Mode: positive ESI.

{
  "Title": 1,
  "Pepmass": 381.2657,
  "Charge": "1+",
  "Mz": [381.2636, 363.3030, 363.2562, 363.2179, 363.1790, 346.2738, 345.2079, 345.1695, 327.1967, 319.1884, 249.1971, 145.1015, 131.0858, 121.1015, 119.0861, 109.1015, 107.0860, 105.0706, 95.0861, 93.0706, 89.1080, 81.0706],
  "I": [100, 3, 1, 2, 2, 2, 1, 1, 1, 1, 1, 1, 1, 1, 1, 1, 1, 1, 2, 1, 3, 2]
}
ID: Losses from the precursor: H2O to 363.2562. By mass alone: 145.1015 C11H13+, 131.0858 C10H11+, 121.1015 C9H13+, 119.0861 C9H11+, 109.1015 C8H13+, 107.0860 C8H11+, 105.0706 C8H9+, 95.0861 C7H11+, 93.0706 C7H9+, 89.1080 C4H13N2+, 81.0706 C6H9+. It comes off at 362 s.

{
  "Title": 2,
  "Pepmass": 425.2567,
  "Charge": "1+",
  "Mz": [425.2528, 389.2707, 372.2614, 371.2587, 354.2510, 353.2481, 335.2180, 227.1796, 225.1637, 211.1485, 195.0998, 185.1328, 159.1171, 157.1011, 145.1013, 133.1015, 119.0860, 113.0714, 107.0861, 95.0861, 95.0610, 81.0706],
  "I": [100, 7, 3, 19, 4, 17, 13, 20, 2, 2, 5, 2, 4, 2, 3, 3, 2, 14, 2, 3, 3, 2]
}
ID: By mass alone: 159.1171 C12H15+, 157.1011 C12H13+, 145.1013 C11H13+, 133.1015 C10H13+, 119.0860 C9H11+, 113.0714 C5H9N2O+, 107.0861 C8H11+, 95.0861 C7H11+, 95.0610 C5H7N2+, 81.0706 C6H9+. It comes off at 362 s.

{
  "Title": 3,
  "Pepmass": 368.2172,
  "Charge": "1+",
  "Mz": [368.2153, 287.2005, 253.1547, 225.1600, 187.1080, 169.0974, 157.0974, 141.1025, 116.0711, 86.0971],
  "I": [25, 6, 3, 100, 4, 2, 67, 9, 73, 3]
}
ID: Ranked ion formulas (unconfirmed): C18H30N3O5+, score 0.09. By mass alone: 116.0711 C5H10NO2+. It comes off at 363 s.

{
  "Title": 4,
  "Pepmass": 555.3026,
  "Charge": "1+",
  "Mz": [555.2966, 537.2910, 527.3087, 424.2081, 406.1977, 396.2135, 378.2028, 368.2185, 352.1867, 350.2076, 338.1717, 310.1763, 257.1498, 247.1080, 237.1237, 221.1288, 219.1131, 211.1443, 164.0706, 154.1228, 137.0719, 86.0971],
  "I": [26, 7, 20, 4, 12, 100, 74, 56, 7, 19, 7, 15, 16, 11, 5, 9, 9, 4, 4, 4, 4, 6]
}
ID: Ranked ion formulas (unconfirmed): C26H43N4O9+, score 0.32. Losses from the precursor: CO to 527.3087. By mass alone: 86.0971 C5H12N+. It comes off at 365 s.

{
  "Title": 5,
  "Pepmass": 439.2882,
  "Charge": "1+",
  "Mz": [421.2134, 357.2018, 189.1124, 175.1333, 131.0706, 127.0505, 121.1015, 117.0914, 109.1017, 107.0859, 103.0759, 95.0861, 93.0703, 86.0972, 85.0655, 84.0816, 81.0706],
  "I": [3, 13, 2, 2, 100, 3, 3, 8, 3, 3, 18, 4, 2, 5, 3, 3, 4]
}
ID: Ion C21H43O9+, likely [M+H]+ of C21H42O9; structure open. Class: Organooxygen compounds. It comes off at 367 s.
Candidates for C21H42O9 [M+H]+, with the chance of each: CC(O)COC(C)COC(C)COC(C)COC(C)COC(C)COC(C)C(=O)O (in silico), p=0.15; CC(O)COC(C)COC(C)COC(C)COC(C)COC(C)COCCC(=O)O, p=0.09; none of these, p=0.76
Assigned peaks: 103.0759: C5H11O2+; 117.0914: C6H13O2+; 131.0706: C6H11O3+

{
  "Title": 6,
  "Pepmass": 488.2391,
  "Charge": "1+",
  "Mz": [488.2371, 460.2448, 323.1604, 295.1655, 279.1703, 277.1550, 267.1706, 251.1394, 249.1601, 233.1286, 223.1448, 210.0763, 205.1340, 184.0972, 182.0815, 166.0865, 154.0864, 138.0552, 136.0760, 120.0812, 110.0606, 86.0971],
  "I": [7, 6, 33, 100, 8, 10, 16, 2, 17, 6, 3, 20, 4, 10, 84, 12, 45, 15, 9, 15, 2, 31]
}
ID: Ranked ion formulas (unconfirmed): C25H34N3O7+, score 0.49. By mass alone: 120.0812 C8H10N+, 86.0971 C5H12N+. It comes off at 368 s.

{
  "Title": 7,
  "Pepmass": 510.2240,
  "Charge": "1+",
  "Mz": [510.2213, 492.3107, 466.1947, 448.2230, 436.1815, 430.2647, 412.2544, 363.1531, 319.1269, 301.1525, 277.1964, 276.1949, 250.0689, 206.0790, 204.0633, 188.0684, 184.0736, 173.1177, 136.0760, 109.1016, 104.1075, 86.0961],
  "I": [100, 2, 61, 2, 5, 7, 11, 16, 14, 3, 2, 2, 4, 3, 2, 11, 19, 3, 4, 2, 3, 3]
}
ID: By mass alone: 136.0760 C8H10NO+, 86.0961 C5H12N+. It comes off at 368 s.

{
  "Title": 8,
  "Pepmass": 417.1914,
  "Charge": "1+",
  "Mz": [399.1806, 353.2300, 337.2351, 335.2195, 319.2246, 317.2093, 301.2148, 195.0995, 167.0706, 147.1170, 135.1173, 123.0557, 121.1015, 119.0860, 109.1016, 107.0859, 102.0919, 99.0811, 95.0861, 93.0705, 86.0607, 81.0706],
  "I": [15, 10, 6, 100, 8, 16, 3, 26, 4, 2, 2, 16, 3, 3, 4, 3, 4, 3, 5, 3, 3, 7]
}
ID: Ion C18H34NaO7S+, likely [M+Na]+ of C18H34O7S; structure open. This ion alone may not settle the call. It comes off at 369 s.
Assigned peaks: 81.0706: C6H9+; 95.0861: C7H11+; 195.0995: C9H16NaO3+; 319.2246: C18H32NaO3+ (H2O4S lost); 335.2195: C18H32NaO4+ (H2O3S lost); 337.2351: C18H34NaO4+ (SO3 lost); 353.2300: C18H34NaO5+ (O2S lost); 399.1806: C18H32NaO6S+ (H2O lost)

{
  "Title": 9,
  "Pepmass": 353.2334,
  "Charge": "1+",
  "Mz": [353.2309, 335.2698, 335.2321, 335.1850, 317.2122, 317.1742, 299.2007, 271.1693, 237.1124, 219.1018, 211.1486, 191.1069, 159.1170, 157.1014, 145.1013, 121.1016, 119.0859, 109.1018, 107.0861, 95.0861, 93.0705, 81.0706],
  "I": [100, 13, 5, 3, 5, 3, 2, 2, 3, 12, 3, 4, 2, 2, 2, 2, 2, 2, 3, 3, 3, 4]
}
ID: Tentative composition C20H33O5+. This ion alone may not settle the call. It comes off at 369 s.
Assigned peaks: 81.0706: C6H9+; 93.0705: C7H9+; 95.0861: C7H11+; 107.0861: C8H11+; 109.1018: C8H13+; 119.0859: C9H11+; 121.1016: C9H13+; 145.1013: C11H13+; 157.1014: C12H13+; 159.1170: C12H15+; 191.1069: C12H15O2+; 237.1124: C13H17O4+; 271.1693: C18H23O2+ (C2H10O3 lost); 299.2007: C20H27O2+ (3 H2O lost); 317.2122: C20H29O3+ (2 H2O lost); 353.2309: precursor

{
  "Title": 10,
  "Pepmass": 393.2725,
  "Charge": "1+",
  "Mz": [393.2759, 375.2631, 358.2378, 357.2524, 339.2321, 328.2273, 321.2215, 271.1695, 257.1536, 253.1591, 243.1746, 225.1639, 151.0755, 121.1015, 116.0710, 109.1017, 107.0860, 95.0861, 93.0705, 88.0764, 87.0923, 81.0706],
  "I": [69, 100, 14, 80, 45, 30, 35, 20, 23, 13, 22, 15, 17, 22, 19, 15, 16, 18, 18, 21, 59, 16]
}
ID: Tentative composition C22H37N2O4+. It comes off at 369 s.
Assigned peaks: 81.0706: C6H9+; 87.0923: C4H11N2+; 88.0764: C4H10NO+; 93.0705: C7H9+; 95.0861: C7H11+; 107.0860: C8H11+; 109.1017: C8H13+; 116.0710: C5H10NO2+; 121.1015: C9H13+; 151.0755: C9H11O2+; 243.1746: C17H23O+; 328.2273: C21H30NO2+ (CH7NO2 lost); 358.2378: C22H32NO3+ (H2O + NH3 lost); 375.2631: C22H35N2O3+ (H2O lost); 393.2759: precursor

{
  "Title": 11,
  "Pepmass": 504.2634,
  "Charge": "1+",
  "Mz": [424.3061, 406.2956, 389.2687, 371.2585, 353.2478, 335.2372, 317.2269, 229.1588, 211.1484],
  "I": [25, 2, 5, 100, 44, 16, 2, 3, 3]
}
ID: Tentative composition C24H42NO8S+. It comes off at 370 s.

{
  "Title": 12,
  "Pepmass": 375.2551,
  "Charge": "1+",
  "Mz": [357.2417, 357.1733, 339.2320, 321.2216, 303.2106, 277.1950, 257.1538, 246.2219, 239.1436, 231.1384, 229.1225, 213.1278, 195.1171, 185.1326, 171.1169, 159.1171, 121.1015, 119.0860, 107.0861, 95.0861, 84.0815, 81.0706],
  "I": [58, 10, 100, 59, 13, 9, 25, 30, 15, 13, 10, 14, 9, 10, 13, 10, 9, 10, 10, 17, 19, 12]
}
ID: By mass alone: 171.1169 C13H15+, 159.1171 C12H15+, 121.1015 C9H13+, 119.0860 C9H11+, 107.0861 C8H11+, 95.0861 C7H11+, 84.0815 C5H10N+, 81.0706 C6H9+. It comes off at 371 s.

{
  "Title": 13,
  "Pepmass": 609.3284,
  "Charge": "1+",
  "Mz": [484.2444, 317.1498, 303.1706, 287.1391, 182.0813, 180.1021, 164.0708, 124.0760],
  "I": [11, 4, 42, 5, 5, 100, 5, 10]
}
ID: Ion C33H45N4O7+, likely [M+H]+ of C33H44N4O7; structure open. Class: Tetrapyrroles and derivatives. It comes off at 372 s.
Candidates for C33H44N4O7 [M+H]+, with the chance of each: CCC1=C(C)C(Cc2[nH]c(Cc3[nH]c(CC4NC(=O)C(C)=C4CCO)c(C)c3CCC(=O)O)c(CCC(=O)O)c2C)NC1=O, p=0.30; CC=C1C(=O)NC(Cc2[nH]c(Cc3[nH]c(=CC4NC(=O)C(C)C4CC)c(=CO)c3CCC(=O)O)c(CCC(=O)O)c2C)C1C, p=0.04; CCC1C(=O)NC(Cc2[nH]c(Cc3[nH]c(C=C4NC(=O)C(C)C4CC)c(C)c3CCC(=O)O)c(CCC(=O)O)c2C)C1=CO, p=0.04; none of these, p=0.62
Assigned peaks: 124.0760: C7H10NO+; 164.0708: C9H10NO2+; 180.1021: C10H14NO2+; 182.0813: C9H12NO3+; 287.1391: C16H19N2O3+; 303.1706: C17H23N2O3+; 317.1498: C17H21N2O4+; 484.2444: C26H34N3O6+

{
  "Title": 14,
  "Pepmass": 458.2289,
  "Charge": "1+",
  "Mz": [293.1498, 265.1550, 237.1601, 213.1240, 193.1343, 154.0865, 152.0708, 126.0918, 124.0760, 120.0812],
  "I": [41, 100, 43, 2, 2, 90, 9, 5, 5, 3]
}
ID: Ranked ion formulas (unconfirmed): C24H32N3O6+, score 0.75. The first would be C24H31N3O6 as [M+H]+. Under C24H32N3O6+: fragments: 293.1498 C15H21N2O4+, 265.1550 C14H21N2O3+, 237.1601 C13H21N2O2+, 154.0865 C8H12NO2+, 152.0708 C8H10NO2+, 126.0918 C7H12NO+, 124.0760 C7H10NO+. It comes off at 373 s.

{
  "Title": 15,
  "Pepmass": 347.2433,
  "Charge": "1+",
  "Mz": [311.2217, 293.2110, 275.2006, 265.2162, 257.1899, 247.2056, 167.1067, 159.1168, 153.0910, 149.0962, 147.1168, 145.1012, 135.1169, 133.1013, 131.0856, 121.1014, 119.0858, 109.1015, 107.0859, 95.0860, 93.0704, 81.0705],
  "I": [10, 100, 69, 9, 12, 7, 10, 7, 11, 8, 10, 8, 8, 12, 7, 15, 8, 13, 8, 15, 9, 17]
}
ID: Ion C18H35O6+, likely [M+H]+ of C18H34O6; structure open. Class: Fatty Acyls. It comes off at 374 s.
Candidates for C18H34O6 [M+H]+, with the chance of each: Phloionic acid, O=C(O)CCCCCCCC(O)C(O)CCCCCCCC(=O)O, p=0.30; none of these, p=0.70
Assigned peaks: 81.0705: C6H9+; 93.0704: C7H9+; 95.0860: C7H11+; 107.0859: C8H11+; 109.1015: C8H13+; 119.0858: C9H11+; 121.1014: C9H13+; 131.0856: C10H11+; 133.1013: C10H13+; 135.1169: C10H15+; 145.1012: C11H13+; 147.1168: C11H15+; 149.0962: C10H13O+; 153.0910: C9H13O2+; 159.1168: C12H15+; 167.1067: C10H15O2+; 247.2056: C17H27O+; 257.1899: C18H25O+ (H10O5 lost); 265.2162: C17H29O2+ (CH6O4 lost); 275.2006: C18H27O2+ (H8O4 lost); 293.2110: C18H29O3+ (3 H2O lost); 311.2217: C18H31O4+ (2 H2O lost)

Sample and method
Organism or sample type: Mus musculus
Mass spectrometer: Q Exactive
Study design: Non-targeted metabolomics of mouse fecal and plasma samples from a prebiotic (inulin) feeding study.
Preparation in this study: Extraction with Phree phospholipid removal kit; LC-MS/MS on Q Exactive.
Sample metadata: extract: Phree phospholipid removal kit; material: feces; treatment: inulin prebiotic
Project: Plasma and Fecal Samples
Keywords: metabolomics, plasma
